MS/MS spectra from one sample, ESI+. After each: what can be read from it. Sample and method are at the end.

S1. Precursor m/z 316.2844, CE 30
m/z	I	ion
98.0965	26	C6H12N+
102.0912	45	C5H12NO+
111.0435	36	C6H7O2+
116.1069	69	C6H14NO+
134.1172	100	C6H16NO2+
216.1223	21
241.2155	28	C15H29O2+
298.2738	51	C18H36NO2+
Annotation: [M+H]+ of C18H37NO3; probably N,N-bis(2-hydroxypropyl)dodecanamide, CCCCCCCCCCCC(=O)N(CC(C)O)CC(C)O or a near isomer. Likely class: Fatty Acyls. (p = 0.74) The spectrum may be mixed. RT 131 s.
Structure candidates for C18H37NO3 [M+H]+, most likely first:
  N,N-bis(2-hydroxypropyl)dodecanamide, CCCCCCCCCCCC(=O)N(CC(C)O)CC(C)O, p=0.74
  none of these, p=0.26

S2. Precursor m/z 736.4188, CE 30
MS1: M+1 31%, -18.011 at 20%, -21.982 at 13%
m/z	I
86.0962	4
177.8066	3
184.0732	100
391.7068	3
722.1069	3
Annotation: Candidate ion formulas, none certain: C39H63NO10P+, score 0.31. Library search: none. RT 131 s.

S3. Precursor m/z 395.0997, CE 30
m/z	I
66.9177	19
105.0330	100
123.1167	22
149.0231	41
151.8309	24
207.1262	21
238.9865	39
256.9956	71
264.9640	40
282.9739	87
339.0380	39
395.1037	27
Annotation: By mass alone: 123.1167 C9H15+, 105.0330 C7H5O+. Commonly read as 105.0330 (benzoyl), though other structures fit. Candidate ion formulas, none certain: C18H20ClN2O6+, score 0.27. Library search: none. The spectrum may be mixed. RT 132 s.

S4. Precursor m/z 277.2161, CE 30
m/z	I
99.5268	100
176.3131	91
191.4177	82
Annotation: Ion formula C18H29O2+; adduct and structure open. This ion alone may not settle the call. Much of the strong signal is not assigned to this ion. The spectrum may be mixed. RT 133 s.

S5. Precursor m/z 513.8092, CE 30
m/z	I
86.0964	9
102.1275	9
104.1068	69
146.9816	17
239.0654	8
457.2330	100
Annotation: By mass alone: 104.1068 C5H14NO+, 102.1275 C6H16N+, 86.0964 C5H12N+. Commonly read as 104.1068 (choline), though other structures fit. No confident formula. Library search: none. The spectrum may be mixed. RT 134 s.

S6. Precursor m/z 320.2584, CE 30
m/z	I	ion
62.0600	100	C2H8NO+
97.0651	41	C6H9O+
101.9487	43
111.1170	49	C8H15+
113.0596	83	C6H9O2+
262.9437	41
Annotation: Ion formula C20H34NO2+; adduct and structure open. (p = 0.98) The spectrum may be mixed. RT 134 s.

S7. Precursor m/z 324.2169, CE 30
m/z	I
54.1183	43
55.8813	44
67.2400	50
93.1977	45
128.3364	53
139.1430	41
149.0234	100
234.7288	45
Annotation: Tentative composition C18H30NO4+. Much of the strong signal is not assigned to this ion. The spectrum may be mixed. RT 137 s.

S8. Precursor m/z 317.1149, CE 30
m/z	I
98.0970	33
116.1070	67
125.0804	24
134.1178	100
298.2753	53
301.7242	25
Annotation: Ion formula C16H22KO4+; adduct and structure open. This ion alone may not settle the call. Much of the strong signal is not assigned to this ion. The spectrum may be mixed. RT 137 s.

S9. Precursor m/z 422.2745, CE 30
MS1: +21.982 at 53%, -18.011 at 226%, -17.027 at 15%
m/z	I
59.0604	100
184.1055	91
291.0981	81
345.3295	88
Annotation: Tentative composition C20H40NO8+. This ion alone may not settle the call. Much of the strong signal is not assigned to this ion. RT 138 s.

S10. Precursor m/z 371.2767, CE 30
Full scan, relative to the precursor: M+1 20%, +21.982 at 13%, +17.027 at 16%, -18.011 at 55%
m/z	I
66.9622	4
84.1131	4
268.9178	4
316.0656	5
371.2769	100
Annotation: Ion formula C19H40NaO5+; adduct and structure open. This ion alone may not settle the call. RT 143 s.

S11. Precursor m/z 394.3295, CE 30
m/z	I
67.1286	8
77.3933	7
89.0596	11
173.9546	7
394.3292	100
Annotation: Tentative composition C22H45NNaO3+. This ion alone may not settle the call. The spectrum may be mixed. RT 154 s.

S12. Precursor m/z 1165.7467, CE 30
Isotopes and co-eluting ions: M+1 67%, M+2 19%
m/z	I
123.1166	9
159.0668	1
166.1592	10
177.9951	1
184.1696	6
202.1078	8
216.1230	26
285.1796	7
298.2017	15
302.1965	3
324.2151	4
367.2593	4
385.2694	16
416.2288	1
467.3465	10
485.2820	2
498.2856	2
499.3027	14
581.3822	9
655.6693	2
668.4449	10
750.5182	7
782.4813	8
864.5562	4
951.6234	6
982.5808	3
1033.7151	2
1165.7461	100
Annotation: By mass alone: 166.1592 C11H20N+, 123.1166 C9H15+. No confident formula. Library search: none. RT 157 s.

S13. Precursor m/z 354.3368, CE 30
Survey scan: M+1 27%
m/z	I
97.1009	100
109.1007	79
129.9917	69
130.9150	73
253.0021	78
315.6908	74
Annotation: Tentative composition C22H44NO2+. Much of the strong signal is not assigned to this ion. RT 159 s.

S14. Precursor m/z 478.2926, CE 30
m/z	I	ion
62.6875	16
92.4076	15
143.2527	16
193.9532	15
337.2729	100	C21H37O3+
Annotation: Ion formula C23H45NO7P+; adduct and structure open. Likely class: Glycerophospholipids. A better scan would help confirm this. (p = 0.95) The spectrum may be mixed. RT 164 s.

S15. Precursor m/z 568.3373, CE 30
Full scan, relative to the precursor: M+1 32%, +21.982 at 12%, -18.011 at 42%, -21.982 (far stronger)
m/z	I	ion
86.0966	8	C5H12N+
88.1119	7	C5H14N+
104.1069	71	C5H14NO+
146.9822	14	C2H5NaO4P+
216.0849	8
246.1542	6
353.2339	6
509.2636	100	C25H43NaO7P+
568.3318	14	C28H52NNaO7P+ (precursor)
Annotation: Likely formula C28H52NO7P ([M+Na]+, ion C28H52NNaO7P+). Likely class: Glycerophospholipids. (p = 0.92). RT 169 s.

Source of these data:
Species: Caenorhabditis elegans
Mass spectrometer: Thermo Orbitrap ID-X Tribrid
Study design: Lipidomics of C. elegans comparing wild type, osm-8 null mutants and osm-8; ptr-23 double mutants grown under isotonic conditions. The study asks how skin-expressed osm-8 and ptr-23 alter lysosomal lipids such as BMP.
Method: positive mode lipidomics, C18
Genotype: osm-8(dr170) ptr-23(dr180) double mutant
Medium: NGM plates with OP50, 51 mM NaCl
Time: day 1 adult
Material: whole worms (day 1 adults)
Title: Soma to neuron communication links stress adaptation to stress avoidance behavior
